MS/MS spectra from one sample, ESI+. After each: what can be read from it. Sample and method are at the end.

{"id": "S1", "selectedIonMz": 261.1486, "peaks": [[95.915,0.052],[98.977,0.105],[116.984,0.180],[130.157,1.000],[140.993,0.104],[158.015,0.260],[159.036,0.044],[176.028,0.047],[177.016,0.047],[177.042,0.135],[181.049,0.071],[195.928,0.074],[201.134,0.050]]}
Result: Ion formula C16H21O3+; adduct and structure open. Another ion of the same compound would help confirm this. Some main peaks are unassigned, so the spectrum may be mixed. Eluted at 528 s.

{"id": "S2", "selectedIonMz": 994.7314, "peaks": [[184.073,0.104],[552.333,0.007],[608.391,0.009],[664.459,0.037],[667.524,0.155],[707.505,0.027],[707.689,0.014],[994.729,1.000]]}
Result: Best ion formula, uncertain: C60H101NO8P+. Estimated probability 0.54. Eluted at 480 s.
Peak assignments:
  184.073 C5H15NO4P+
  608.391 C37H55NO4P+
  707.689 C46H91O4+
  994.729 precursor

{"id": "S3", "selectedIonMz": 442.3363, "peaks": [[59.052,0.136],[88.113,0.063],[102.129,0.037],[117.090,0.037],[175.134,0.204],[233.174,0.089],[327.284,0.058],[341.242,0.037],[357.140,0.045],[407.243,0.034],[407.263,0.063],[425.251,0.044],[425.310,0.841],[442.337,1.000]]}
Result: Losses from the precursor: NH3 to 425.310. Low-mass fragments fit 88.113 C5H14N+. Eluted at 575 s.

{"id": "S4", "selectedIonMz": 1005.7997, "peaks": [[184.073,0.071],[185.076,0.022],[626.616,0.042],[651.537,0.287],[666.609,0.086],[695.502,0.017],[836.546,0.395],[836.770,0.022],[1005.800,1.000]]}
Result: Best ion formula, uncertain: C59H110N2O8P+. Estimated probability 0.74. Eluted at 545 s.
Peak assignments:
  184.073 C5H15NO4P+
  695.502 C40H72O7P+
  1005.800 precursor

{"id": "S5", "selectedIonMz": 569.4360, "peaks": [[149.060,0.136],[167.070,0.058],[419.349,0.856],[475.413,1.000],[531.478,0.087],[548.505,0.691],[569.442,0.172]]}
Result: Best ion formula, uncertain: C35H62KO3+. Another ion of the same compound would help confirm this. Eluted at 489 s.

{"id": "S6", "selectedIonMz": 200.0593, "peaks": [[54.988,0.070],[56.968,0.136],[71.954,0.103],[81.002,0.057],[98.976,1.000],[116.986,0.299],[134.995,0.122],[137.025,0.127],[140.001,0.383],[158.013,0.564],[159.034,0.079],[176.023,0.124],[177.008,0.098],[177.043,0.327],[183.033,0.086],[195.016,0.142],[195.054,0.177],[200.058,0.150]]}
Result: Probably not a sample metabolite as such: calcium adduct ion, CaC7H14NO3+. Estimated probability 0.80. Eluted at 570 s.

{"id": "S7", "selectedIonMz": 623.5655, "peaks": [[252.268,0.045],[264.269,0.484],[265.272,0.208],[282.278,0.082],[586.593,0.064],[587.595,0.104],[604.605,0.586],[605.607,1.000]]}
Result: Best ion formula, uncertain: C39H75O5+. Some main peaks are unassigned, so the spectrum may be mixed. Eluted at 504 s.

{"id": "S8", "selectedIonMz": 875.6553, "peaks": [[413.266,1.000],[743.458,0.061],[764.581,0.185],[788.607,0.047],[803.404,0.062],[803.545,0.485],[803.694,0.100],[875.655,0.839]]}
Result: Best ion formula, uncertain: C50H93NaO8P+. Another ion of the same compound would help confirm this. Estimated probability 0.69. Eluted at 537 s.

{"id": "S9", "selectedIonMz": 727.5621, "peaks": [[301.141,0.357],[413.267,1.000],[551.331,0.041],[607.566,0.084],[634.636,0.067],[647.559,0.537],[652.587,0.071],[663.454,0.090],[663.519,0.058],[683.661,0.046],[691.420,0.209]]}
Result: Ranked ion formulas (unconfirmed): C42H80O7P+, score 0.44; C44H75N2O6+, score 0.08. Eluted at 531 s.

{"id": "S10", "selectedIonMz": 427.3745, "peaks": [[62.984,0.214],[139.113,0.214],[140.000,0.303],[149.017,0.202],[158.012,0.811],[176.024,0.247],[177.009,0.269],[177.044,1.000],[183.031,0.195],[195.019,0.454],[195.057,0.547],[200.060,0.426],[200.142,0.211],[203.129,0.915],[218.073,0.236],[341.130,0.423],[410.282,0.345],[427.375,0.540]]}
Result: Not annotated. Eluted at 570 s.

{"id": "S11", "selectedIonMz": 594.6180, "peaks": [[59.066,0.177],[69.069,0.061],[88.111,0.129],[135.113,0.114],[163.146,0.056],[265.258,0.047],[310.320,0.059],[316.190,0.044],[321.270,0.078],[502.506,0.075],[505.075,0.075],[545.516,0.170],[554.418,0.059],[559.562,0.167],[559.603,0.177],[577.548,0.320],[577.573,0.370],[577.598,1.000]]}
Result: Low-mass fragments fit 135.113 C5H15N2O2+, 69.069 C5H9+. Eluted at 535 s.

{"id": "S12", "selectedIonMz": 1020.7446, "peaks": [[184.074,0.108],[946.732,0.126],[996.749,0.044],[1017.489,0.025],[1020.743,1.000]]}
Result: Best ion formula, uncertain: C62H103NO8P+. This scan alone may not settle the call. Eluted at 493 s.

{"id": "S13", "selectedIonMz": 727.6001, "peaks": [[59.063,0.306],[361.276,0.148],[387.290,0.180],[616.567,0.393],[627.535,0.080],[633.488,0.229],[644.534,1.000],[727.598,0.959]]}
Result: Ion formula C45H79N2O5+; adduct and structure open. Another ion of the same compound would help confirm this. Eluted at 478 s.

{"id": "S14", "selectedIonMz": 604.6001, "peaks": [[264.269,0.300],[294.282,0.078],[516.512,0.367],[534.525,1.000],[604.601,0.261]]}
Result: Tentatively the lipid Cer 40:1;O2 (C40H79NO3, [M+H-H2O]+). Estimated probability 0.54. Eluted at 506 s.
Peak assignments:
  264.269 C18H34N+
  294.282 C19H36NO+
  516.512 C35H66NO+ (loss of C5H12O)
  534.525 C35H68NO2+ (loss of C5H10)
  604.601 precursor

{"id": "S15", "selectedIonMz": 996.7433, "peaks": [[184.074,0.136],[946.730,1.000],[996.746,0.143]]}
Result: Tentatively the lipid PC 52:9 (C60H102NO8P, [M+H]+). This scan alone may not settle the call. Estimated probability 0.67. Eluted at 493 s.
Peak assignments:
  184.074 C5H15NO4P+
  946.730 C56H101NO8P+ (loss of C4H2)
  996.746 precursor

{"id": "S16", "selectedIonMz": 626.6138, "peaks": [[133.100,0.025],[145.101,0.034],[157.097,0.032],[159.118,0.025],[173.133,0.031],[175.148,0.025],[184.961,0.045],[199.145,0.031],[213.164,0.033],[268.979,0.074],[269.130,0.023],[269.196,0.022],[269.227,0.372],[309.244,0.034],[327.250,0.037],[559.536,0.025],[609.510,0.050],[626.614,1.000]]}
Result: Low-mass fragments fit 173.133 C13H17+, 159.118 C12H15+, 145.101 C11H13+. Eluted at 543 s.

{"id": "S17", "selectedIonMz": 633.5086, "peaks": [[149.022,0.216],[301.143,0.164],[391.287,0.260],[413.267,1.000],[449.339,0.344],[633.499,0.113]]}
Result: Best ion formula, uncertain: C37H70NaO6+. Another ion of the same compound would help confirm this. Some main peaks are unassigned, so the spectrum may be mixed. Eluted at 494 s.

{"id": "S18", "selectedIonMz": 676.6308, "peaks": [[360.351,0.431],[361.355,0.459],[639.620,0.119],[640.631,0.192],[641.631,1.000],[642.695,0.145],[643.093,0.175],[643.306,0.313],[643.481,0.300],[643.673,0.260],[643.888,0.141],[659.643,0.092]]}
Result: Reads as inorganic or metal-containing ion. Estimated probability 0.80. Eluted at 553 s.

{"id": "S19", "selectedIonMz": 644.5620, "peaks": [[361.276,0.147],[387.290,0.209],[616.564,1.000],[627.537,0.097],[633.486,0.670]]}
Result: Best ion formula, uncertain: C41H74NO4+. Estimated probability 0.70. Eluted at 477 s.
Peak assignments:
  361.276 C23H37O3+
  387.290 C25H39O3+
  616.564 C40H74NO3+ (loss of CO)
  627.537 C41H71O4+ (loss of NH3)

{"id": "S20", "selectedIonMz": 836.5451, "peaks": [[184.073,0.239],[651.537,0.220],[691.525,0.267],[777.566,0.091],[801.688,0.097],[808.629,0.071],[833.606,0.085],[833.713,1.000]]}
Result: Ion formula C46H79NO10P+; adduct and structure open. Eluted at 474 s.

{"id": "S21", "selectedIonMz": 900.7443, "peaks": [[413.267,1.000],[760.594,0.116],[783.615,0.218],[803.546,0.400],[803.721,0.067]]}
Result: Ion formula C59H98NO5+; adduct and structure open. Class: Glycerolipids. This scan alone may not settle the call. Estimated probability 0.96. Eluted at 573 s.
Peak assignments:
  413.267 C26H37O4+
  783.615 C52H81NO4+•

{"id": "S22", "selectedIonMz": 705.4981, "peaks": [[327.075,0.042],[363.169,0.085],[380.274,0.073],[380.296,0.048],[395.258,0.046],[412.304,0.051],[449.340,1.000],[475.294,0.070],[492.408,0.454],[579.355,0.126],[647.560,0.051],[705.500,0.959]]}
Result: Ranked ion formulas (unconfirmed): C40H70N2O6P+, score 0.08. Eluted at 526 s.

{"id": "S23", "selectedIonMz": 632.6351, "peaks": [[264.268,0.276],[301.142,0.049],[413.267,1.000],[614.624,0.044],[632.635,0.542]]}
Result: Best ion formula, uncertain: C42H82NO2+. Some main peaks are unassigned, so the spectrum may be mixed. Eluted at 533 s.

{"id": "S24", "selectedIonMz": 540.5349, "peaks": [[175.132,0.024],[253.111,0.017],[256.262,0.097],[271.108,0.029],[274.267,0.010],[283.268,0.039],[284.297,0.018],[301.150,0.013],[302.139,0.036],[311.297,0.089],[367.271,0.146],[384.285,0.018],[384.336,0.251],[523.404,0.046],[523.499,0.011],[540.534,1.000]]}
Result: Best ion formula, uncertain: C34H70NO3+. This scan alone may not settle the call. Eluted at 486 s.

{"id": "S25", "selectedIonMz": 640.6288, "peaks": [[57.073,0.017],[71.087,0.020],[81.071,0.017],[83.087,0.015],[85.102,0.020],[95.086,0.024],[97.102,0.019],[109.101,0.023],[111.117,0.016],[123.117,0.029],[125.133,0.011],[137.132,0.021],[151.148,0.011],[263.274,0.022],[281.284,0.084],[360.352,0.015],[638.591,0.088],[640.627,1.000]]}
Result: Low-mass fragments fit 151.148 C11H19+, 137.132 C10H17+, 125.133 C9H17+, 123.117 C9H15+, 111.117 C8H15+, 109.101 C8H13+, 97.102 C7H13+, 95.086 C7H11+, 85.102 C6H13+, 83.087 C6H11+, 81.071 C6H9+. Eluted at 551 s.

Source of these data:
Run type: pooled QC
Title: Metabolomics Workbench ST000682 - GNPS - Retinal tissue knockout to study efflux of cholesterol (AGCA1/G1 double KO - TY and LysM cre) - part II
